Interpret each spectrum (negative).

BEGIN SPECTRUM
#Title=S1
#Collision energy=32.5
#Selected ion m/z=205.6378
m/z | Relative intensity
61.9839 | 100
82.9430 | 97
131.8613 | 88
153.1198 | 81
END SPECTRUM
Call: Likely inorganic or metal-containing ion. Eluted at 150 s.

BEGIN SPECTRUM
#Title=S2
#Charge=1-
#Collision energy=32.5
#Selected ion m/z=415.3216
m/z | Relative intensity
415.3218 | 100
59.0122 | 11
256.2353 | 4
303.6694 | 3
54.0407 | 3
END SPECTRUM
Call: Ion formula probably C27H43O3-. Eluted at 126 s.

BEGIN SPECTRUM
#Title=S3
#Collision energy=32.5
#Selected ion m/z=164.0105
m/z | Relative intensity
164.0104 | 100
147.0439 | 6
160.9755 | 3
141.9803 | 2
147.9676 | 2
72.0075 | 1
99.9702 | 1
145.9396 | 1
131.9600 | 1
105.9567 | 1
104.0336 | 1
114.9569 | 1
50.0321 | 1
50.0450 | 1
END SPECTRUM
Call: Likely multiply charged ion. This ion alone may not settle the call. Eluted at 12 s.

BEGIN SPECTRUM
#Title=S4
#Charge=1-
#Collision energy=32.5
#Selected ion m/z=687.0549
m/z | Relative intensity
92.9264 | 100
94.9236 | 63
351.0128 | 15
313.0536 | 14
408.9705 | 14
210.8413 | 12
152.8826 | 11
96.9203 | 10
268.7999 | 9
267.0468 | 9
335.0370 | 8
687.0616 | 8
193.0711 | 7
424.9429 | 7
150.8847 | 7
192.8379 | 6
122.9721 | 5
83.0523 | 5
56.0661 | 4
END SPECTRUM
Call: Likely inorganic or metal-containing ion. Eluted at 14 s.

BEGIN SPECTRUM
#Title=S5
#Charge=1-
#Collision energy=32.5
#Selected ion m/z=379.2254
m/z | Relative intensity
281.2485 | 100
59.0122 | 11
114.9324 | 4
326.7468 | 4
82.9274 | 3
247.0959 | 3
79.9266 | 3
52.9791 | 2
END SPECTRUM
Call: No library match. Candidate ion formulas, none certain: C18H36O6P- (score 0.72, explains 42%). If right, neutral C18H37O6P, [M-H]-. Neutral losses: H3PO4 to 281.2485. Eluted at 150 s.

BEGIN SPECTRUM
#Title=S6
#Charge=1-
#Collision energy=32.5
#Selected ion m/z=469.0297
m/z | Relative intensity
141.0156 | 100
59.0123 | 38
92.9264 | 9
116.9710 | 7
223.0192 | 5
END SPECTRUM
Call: Reads as salt cluster ion (C12H18O12Na5-). Eluted at 17 s.

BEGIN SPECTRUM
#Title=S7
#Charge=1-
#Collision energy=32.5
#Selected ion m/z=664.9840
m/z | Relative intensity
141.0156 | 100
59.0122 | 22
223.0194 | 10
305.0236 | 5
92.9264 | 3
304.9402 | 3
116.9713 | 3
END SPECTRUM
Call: Reads as salt cluster ion (C16H24O16Na5K2-). Eluted at 18 s.

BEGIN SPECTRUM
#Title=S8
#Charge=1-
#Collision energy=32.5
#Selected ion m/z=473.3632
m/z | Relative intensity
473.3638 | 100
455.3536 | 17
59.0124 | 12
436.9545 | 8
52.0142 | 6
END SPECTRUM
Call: Ion C30H49O4-, likely [M-H]- of C30H50O4; structure open. Eluted at 145 s.

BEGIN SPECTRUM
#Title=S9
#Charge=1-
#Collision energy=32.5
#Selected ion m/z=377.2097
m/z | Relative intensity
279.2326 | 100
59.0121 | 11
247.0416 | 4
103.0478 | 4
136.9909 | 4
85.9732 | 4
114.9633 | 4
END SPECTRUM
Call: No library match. Candidate ion formulas, none certain: C18H34O6P- (score 0.57, explains 43%). If right, neutral C18H35O6P, [M-H]-. Neutral losses: H3PO4 to 279.2326. Eluted at 138 s.

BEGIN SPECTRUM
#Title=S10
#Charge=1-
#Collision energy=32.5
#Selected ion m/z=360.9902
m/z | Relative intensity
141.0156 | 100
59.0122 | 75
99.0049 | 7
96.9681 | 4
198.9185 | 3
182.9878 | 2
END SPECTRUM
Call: Reads as salt cluster ion (C8H13O9Na3K-). Eluted at 18 s.

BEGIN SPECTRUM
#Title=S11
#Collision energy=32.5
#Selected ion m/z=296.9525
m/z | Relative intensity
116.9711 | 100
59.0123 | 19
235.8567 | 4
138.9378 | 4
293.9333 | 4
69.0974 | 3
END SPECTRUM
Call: Likely inorganic or metal-containing ion. Eluted at 22 s.

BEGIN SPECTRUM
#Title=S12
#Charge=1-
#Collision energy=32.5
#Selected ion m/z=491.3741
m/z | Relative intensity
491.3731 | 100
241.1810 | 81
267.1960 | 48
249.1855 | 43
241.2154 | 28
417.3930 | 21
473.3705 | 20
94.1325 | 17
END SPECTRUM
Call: Ion formula probably C30H51O5-. Eluted at 147 s.
Fragment ions: m/z 491.3731 C30H51O5- precursor; m/z 267.1960 C16H27O3-; m/z 249.1855 C16H25O2-; m/z 241.1810 C14H25O3-

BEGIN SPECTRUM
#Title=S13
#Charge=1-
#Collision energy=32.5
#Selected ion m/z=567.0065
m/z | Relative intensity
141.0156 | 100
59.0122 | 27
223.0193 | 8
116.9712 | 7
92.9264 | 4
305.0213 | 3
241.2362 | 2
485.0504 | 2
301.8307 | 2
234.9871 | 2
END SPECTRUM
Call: Reads as salt cluster ion (C12H21O16PNa5-). Eluted at 20 s.

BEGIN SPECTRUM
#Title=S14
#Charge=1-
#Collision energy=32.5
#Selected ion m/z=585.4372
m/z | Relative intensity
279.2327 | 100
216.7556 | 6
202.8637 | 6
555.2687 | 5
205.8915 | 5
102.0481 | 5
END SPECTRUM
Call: Ion formula probably C33H61O8-. Eluted at 139 s.
Fragment ions: m/z 279.2327 C18H31O2-

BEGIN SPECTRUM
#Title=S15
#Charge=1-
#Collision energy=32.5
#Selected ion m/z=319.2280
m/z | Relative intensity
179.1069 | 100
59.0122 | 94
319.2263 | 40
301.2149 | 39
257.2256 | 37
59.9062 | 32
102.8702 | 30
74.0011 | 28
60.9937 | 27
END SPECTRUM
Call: The ion is C20H31O3-. A better scan would help confirm this. Eluted at 94 s.

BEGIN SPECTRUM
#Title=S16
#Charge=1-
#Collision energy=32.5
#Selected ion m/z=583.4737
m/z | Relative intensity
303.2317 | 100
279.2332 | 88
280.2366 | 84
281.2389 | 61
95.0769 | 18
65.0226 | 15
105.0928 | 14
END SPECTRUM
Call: Ion formula probably C38H63O4-. Eluted at 138 s.
Fragment ions: m/z 303.2317 C20H31O2-; m/z 279.2332 C18H31O2-; m/z 105.0928 C5H13O2-

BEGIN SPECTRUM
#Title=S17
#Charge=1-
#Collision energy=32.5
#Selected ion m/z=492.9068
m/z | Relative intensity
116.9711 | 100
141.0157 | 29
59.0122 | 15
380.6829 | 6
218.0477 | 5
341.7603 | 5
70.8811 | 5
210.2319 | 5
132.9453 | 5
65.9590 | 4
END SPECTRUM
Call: Likely inorganic or metal-containing ion. Eluted at 22 s.

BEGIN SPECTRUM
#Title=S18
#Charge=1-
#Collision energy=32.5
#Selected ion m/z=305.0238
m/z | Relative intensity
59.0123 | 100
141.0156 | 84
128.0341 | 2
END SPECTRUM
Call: Reads as salt cluster ion (C8H12O8Na3-). Eluted at 16 s.

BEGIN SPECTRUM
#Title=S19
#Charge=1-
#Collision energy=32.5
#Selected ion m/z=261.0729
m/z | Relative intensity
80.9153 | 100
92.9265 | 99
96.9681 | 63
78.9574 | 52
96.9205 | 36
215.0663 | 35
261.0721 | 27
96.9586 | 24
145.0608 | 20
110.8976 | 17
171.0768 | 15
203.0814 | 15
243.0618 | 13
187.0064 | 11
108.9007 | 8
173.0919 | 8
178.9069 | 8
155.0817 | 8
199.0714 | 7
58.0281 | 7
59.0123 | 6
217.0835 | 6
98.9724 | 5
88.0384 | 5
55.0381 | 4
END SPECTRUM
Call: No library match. No confident formula. Neutral losses: H2O to 243.0618, CH2O2 to 215.0663. Eluted at 14 s.

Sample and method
Organism: Homo sapiens
Instrument: Thermo Q Exactive Orbitrap
Study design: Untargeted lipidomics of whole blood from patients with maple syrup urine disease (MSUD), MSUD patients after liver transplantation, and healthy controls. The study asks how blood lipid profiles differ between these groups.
Run details: extract: methanol; method: reversed-phase C18, negative mode; material: whole blood; clinical group: healthy control; disease state: Healthy control
Dataset: Untargeted lipidomics characterization of blood samples from patients with maple syrup urine disease (MSUD) in comparison to healthy controls
